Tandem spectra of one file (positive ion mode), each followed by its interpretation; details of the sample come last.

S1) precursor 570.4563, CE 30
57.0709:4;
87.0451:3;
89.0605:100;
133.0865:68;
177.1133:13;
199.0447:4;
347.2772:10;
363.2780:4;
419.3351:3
Best ion formula, uncertain: C29H64NO9+. Estimated probability 0.65. Observed at 17.7 min.
Structure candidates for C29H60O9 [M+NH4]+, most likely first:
  0.20 CCCCCCCCCCCCCOCCOCCOCCOCCOCCOCCOCCOCCO
  0.80 something else
Fragment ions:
  177.1133 = C8H17O4+
  133.0865 = C6H13O3+
  89.0605 = C4H9O2+
  57.0709 = C4H9+

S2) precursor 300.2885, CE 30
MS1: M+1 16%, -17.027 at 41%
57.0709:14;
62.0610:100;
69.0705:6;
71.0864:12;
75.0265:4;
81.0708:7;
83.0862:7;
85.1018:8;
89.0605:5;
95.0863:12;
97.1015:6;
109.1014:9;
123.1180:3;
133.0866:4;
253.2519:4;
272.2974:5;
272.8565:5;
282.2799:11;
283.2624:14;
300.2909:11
Likely Palmitoylethanolamide, CCCCCCCCCCCCCCCC(=O)NCCO or a close isomer (C18H37NO2, [M+H]+). Estimated probability 0.85. Observed at 17.7 min.
Structure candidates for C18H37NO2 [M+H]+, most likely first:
  0.85 Palmitoylethanolamide, CCCCCCCCCCCCCCCC(=O)NCCO
  0.15 something else
Fragment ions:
  300.2909 = C18H38NO2+ precursor
  282.2799 = C18H36NO+ (H2O lost)
  109.1014 = C8H13+
  97.1015 = C7H13+
  95.0863 = C7H11+
  85.1018 = C6H13+
  83.0862 = C6H11+
  81.0708 = C6H9+
  71.0864 = C5H11+
  69.0705 = C5H9+
  62.0610 = C2H8NO+
  57.0709 = C4H9+

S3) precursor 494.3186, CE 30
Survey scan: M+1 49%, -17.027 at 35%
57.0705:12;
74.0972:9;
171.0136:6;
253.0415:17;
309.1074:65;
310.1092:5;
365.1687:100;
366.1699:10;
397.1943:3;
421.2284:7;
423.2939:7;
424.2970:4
Small ions: 74.0972 C4H12N+, 57.0705 C4H9+. No formula scored well. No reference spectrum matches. Observed at 17.7 min.

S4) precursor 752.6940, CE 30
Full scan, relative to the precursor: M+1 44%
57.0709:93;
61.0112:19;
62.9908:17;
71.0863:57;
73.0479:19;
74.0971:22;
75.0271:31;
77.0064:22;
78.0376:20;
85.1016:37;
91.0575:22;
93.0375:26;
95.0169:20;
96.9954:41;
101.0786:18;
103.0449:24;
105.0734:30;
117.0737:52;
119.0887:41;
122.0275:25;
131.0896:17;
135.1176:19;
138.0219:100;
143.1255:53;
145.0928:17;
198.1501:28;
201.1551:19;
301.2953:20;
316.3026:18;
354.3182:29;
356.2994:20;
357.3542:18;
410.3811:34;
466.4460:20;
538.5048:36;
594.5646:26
Small ions: 135.1176 C10H15+, 85.1016 C6H13+, 74.0971 C4H12N+, 71.0863 C5H11+. No formula scored well. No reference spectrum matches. Observed at 18.0 min.

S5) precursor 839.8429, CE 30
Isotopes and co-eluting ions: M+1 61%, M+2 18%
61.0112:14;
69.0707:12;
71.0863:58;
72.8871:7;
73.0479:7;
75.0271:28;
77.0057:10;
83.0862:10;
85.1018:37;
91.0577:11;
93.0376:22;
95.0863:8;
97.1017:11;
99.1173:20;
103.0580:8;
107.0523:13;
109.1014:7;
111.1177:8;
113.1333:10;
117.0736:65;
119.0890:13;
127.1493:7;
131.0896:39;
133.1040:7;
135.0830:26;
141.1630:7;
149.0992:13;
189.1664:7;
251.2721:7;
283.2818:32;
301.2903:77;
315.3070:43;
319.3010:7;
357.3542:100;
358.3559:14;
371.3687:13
Small ions: 113.1333 C8H17+, 111.1177 C8H15+, 109.1014 C8H13+, 99.1173 C7H15+, 97.1017 C7H13+, 95.0863 C7H11+, 85.1018 C6H13+, 83.0862 C6H11+, 71.0863 C5H11+, 69.0707 C5H9+. No formula scored well. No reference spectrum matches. Observed at 18.2 min.

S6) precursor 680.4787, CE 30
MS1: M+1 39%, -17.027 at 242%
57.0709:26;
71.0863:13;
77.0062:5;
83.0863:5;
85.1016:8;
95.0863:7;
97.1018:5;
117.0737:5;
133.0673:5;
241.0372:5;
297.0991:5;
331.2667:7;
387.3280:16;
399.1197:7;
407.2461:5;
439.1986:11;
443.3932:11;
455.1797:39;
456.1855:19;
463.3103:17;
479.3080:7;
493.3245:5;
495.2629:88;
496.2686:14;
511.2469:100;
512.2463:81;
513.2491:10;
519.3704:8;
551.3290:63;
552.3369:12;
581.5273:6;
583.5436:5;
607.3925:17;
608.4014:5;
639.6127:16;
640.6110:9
Best ion formula, uncertain: C42H67NO4P+. Much of the strong signal is not assigned to this ion. Observed at 18.3 min.

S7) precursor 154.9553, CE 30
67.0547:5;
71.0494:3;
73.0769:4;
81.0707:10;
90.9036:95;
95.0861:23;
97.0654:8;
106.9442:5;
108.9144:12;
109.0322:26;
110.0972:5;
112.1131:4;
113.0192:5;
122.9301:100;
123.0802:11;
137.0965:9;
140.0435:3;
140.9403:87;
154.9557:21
Losses from the precursor: CH4O to 122.9301, C2H6O to 108.9144. No formula scored well. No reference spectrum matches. Observed at 18.4 min.

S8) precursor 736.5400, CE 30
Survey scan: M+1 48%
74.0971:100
Small ions: 74.0971 C4H12N+. Candidate ion formulas, none certain: C46H75NO4P+ (score 0.23, explains 85%). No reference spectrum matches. Observed at 18.4 min.

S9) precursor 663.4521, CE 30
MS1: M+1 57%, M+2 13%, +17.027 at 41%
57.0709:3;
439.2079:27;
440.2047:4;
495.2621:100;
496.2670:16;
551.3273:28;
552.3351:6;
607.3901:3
Best ion formula, uncertain: C42H64O4P+. The call may need more than this one scan. Observed at 18.4 min.

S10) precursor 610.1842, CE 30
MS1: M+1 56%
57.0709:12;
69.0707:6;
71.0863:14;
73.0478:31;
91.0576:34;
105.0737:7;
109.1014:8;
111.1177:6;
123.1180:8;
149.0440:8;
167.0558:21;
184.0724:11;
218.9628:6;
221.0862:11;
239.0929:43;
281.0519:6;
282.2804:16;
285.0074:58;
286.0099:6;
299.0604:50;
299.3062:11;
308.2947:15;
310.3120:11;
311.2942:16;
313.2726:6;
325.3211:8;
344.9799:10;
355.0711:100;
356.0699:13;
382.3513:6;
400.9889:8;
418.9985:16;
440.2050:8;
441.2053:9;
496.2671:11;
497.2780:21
Small ions: 111.1177 C8H15+, 109.1014 C8H13+, 71.0863 C5H11+, 69.0707 C5H9+. No formula scored well. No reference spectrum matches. Observed at 18.4 min.

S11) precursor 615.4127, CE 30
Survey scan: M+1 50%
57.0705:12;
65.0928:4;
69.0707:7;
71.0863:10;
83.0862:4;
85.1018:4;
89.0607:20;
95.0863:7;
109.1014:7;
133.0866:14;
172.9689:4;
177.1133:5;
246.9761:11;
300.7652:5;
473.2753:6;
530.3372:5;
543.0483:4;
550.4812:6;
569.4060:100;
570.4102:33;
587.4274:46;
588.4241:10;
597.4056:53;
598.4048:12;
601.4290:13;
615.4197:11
Losses from the precursor: H2O to 597.4056. Small ions: 133.0866 C6H13O3+, 109.1014 C8H13+, 95.0863 C7H11+, 71.0863 C5H11+, 69.0707 C5H9+, 57.0705 C4H9+. No formula scored well. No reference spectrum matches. Observed at 18.5 min.

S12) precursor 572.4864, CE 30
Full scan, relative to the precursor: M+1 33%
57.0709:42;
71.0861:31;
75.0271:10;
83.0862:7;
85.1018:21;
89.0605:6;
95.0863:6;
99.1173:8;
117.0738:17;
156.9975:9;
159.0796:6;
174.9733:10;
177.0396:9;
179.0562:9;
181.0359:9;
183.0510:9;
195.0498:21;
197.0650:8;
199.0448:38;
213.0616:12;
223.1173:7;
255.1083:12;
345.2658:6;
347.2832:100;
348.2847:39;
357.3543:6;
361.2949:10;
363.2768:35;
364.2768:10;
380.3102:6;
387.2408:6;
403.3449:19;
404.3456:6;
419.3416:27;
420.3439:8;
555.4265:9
Small ions: 99.1173 C7H15+, 95.0863 C7H11+, 89.0605 C4H9O2+, 85.1018 C6H13+, 83.0862 C6H11+, 71.0861 C5H11+. No formula scored well. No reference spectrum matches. Observed at 18.5 min.

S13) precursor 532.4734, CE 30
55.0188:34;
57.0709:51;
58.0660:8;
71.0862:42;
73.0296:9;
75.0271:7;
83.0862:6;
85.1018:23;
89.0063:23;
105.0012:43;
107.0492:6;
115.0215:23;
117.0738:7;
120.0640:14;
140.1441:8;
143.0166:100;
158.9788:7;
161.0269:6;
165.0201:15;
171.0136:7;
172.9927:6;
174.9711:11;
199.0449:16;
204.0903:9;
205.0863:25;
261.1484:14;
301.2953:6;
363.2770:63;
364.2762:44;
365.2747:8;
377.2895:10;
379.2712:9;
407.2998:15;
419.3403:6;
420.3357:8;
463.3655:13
Small ions: 140.1441 C9H18N+, 107.0492 C7H7O+, 85.1018 C6H13+, 83.0862 C6H11+, 71.0862 C5H11+. No formula scored well. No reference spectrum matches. Observed at 18.6 min.

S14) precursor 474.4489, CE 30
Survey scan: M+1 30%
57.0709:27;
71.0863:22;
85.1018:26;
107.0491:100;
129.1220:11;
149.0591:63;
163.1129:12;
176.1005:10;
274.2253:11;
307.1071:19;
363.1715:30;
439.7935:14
Small ions: 85.1018 C6H13+, 71.0863 C5H11+. No formula scored well. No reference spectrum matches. Observed at 18.6 min.

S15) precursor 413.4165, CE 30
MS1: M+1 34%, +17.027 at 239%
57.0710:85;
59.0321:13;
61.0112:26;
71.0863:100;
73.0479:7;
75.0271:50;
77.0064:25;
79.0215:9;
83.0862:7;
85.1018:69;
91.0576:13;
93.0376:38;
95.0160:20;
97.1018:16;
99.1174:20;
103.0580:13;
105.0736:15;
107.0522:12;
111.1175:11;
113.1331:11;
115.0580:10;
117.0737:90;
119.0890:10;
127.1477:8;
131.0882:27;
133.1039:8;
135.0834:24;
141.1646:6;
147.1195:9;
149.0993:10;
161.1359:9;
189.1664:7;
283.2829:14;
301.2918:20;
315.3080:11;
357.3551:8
Small ions: 141.1646 C10H21+, 113.1331 C8H17+, 111.1175 C8H15+, 99.1174 C7H15+, 97.1018 C7H13+, 85.1018 C6H13+, 83.0862 C6H11+, 71.0863 C5H11+. No formula scored well. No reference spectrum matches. Observed at 18.7 min.

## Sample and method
Species: Homo sapiens
Mass spectrometer: Agilent 6545 QTOF
Run details: strain: MDA-MB-231; genotype: KDM2B knockdown (shKDM2B); material: breast cancer cells; extract: 80% methanol; chromatography: Reversed phase; Agilent InfityLab Poroshell 120 SB-C18 (100 x 2.1mm, 2.7um)
Data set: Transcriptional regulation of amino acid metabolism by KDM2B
